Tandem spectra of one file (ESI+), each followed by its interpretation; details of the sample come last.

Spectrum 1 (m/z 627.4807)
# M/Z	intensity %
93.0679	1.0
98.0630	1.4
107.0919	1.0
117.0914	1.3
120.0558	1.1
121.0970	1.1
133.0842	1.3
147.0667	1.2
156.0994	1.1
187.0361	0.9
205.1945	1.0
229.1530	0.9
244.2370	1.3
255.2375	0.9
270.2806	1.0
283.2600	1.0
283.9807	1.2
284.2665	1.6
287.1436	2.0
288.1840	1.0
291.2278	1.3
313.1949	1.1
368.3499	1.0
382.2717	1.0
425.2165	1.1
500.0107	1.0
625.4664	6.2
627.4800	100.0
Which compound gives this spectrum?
Fragments with one fitting formula: 121.0970 C4H13N2O2+, 117.0914 C6H13O2+. Eluted at 499 s.

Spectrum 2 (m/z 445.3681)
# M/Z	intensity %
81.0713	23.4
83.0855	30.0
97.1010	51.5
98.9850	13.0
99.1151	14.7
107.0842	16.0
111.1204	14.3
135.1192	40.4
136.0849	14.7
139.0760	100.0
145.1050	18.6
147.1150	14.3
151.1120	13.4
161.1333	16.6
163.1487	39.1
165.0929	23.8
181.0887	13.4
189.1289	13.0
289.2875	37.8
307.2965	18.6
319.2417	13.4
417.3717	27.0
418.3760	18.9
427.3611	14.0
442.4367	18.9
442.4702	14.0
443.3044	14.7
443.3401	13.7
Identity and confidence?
Fragments with one fitting formula: 163.1487 C12H19+, 97.1010 C7H13+, 83.0855 C6H11+. Eluted at 500 s.

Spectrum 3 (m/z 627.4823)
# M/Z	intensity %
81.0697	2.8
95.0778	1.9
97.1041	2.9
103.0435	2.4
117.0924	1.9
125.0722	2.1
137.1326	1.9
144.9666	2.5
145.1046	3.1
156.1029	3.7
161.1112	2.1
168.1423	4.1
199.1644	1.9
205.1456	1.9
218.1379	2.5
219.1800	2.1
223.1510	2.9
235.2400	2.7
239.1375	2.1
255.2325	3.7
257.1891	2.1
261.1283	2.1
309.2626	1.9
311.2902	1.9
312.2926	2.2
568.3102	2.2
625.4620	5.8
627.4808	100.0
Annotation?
Fragments with one fitting formula: 156.1029 C8H14NO2+, 137.1326 C10H17+, 81.0697 C6H9+. Eluted at 500 s.

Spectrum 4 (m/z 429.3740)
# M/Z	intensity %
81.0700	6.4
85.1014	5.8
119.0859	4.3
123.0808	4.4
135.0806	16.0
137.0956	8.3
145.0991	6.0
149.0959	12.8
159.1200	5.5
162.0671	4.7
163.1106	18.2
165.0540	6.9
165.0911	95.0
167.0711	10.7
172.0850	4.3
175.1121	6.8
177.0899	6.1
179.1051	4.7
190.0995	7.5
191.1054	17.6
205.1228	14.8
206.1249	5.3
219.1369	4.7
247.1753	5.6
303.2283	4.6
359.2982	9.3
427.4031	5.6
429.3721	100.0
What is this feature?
Ion formula probably C29H49O2+. (p = 0.84). Eluted at 502 s.

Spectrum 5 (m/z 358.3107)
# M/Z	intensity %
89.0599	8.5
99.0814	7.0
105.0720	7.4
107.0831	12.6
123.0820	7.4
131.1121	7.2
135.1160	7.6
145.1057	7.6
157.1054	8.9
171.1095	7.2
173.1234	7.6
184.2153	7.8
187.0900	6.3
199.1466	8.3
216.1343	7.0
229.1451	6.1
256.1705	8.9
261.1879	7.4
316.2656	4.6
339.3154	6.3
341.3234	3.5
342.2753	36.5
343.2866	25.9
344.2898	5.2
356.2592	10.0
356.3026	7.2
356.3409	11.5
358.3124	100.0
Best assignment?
Precursor loses C3H6 to 316.2656. Fragments with one fitting formula: 99.0814 C6H11O+, 89.0599 C4H9O2+. Possible markers: 89.0599 (polyethylene glycol unit). Eluted at 504 s.

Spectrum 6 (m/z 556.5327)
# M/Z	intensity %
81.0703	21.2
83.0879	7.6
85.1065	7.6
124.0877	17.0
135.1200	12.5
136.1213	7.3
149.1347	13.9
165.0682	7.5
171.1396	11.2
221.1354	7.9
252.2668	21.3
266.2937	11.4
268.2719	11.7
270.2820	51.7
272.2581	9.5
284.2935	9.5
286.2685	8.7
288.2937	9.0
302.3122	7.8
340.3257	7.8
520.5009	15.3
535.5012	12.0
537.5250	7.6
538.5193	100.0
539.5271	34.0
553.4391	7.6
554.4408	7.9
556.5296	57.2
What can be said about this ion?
Ion formula probably C34H70NO4+. (p = 0.60). Eluted at 506 s.

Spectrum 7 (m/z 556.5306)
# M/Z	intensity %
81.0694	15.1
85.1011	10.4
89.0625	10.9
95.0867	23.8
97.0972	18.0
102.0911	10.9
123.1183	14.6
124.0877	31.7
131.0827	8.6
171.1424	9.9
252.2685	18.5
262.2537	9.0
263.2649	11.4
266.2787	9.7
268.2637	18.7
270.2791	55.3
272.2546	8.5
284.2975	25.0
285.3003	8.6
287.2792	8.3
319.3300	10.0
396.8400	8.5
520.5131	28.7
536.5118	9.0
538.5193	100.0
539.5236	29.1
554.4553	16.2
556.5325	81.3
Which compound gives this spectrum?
Precursor loses H2O to 538.5193. C34H70NO4+; most likely C34H69NO4 as [M+H]+. No structure assigned. (p = 0.83). Eluted at 507 s.

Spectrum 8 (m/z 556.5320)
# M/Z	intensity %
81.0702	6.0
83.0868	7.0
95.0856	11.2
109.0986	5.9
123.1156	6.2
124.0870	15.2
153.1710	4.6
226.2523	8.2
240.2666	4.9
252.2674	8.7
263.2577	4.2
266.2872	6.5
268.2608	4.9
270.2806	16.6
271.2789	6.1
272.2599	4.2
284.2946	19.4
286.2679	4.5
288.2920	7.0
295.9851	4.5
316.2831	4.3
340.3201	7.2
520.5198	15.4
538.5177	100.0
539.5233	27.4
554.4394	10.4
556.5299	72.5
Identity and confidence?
C34H70NO4+; most likely C34H69NO4 as [M+H]+. No structure assigned. (p = 0.76). Eluted at 508 s.

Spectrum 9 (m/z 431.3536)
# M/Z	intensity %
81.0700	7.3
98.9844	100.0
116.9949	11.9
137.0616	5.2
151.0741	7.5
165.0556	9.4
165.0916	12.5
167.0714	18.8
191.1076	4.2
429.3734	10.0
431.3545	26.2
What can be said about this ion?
Fragments with one fitting formula: 167.0714 C9H11O3+, 81.0700 C6H9+. Eluted at 510 s.

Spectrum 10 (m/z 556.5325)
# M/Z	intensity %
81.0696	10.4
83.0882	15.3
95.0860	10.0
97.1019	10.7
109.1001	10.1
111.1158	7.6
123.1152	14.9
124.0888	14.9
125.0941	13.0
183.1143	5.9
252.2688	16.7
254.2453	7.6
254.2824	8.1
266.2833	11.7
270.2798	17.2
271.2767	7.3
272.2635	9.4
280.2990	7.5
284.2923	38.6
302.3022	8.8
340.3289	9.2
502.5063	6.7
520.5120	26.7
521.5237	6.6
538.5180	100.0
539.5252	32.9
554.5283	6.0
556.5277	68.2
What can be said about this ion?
Precursor loses 2 H2O to 520.5120. Fragments: 538.5180 C34H68NO3+, 520.5120 C34H66NO2+, 270.2798 C17H36NO+, 252.2688 C17H34N+. Probably Cer 34:0;O3, C34H69NO4, as [M+H]+. (p = 0.80). Eluted at 510 s.

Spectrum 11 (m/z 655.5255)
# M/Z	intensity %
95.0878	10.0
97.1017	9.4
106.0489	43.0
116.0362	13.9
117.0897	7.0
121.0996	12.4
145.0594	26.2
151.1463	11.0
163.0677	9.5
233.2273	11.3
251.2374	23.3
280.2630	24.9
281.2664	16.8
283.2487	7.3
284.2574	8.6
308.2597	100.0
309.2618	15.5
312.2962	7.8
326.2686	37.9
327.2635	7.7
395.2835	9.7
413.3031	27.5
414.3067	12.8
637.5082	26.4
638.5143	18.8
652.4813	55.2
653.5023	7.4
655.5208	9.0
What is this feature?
Ion formula probably C37H71N2O7+. The call may need more than this one scan. (p = 0.53). Eluted at 510 s.
Structure candidates for C37H70N2O7 [M+H]+, most likely first: CC(C)CCCCCCCCCCCC(=O)OC(CCCCCCCCCCCC(C)C)CC(=O)NCC(=O)NC(CO)C(=O)O 18% | something else 82%

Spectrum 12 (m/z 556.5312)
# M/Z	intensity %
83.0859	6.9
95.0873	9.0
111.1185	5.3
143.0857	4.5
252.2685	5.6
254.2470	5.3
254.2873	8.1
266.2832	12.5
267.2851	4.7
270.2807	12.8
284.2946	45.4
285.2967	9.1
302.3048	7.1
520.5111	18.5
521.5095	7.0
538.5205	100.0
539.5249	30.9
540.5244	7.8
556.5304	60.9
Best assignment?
Precursor loses H2O to 538.5205, 2 H2O to 520.5111. Probably Cer 34:0;O3, C34H69NO4, as [M+H]+. (p = 0.85). Eluted at 511 s.

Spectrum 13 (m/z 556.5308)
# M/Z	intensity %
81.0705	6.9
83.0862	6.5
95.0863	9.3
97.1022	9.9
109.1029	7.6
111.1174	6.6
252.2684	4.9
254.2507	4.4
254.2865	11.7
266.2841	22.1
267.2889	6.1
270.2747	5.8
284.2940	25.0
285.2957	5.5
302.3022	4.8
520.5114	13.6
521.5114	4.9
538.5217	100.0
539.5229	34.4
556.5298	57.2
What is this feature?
Precursor loses H2O to 538.5217, 2 H2O to 520.5114. C34H70NO4+; most likely C34H69NO4 as [M+H]+. No structure assigned. Likely class: Sphingolipids. (p = 0.96). Eluted at 512 s.

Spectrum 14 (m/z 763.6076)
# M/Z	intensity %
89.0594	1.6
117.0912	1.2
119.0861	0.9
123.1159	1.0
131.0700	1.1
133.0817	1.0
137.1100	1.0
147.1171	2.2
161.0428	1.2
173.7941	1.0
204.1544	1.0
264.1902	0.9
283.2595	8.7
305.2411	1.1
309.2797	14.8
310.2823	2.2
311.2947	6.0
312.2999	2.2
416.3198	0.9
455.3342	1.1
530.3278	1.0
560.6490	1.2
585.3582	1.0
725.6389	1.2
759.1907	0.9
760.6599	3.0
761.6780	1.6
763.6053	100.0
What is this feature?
Fragments with one fitting formula: 147.1171 C11H15+, 119.0861 C9H11+, 89.0594 C4H9O2+. Eluted at 515 s.

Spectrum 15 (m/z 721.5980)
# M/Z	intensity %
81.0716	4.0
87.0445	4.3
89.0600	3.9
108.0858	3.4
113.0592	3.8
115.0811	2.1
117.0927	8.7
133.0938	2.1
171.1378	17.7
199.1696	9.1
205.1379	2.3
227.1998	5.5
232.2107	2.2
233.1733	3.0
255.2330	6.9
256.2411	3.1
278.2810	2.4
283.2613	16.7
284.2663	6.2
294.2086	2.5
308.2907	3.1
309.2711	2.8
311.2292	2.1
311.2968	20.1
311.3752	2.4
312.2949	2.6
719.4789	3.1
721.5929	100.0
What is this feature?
Fragments with one fitting formula: 89.0600 C4H9O2+, 87.0445 C4H7O2+. Possible markers: 89.0600 (polyethylene glycol unit). Eluted at 515 s.

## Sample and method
Species: Homo sapiens
Acquired on: maXis
Sample: material: feces (swab extract); extract: 90% ethanol-water
Study: AMG Veg 500 09222016
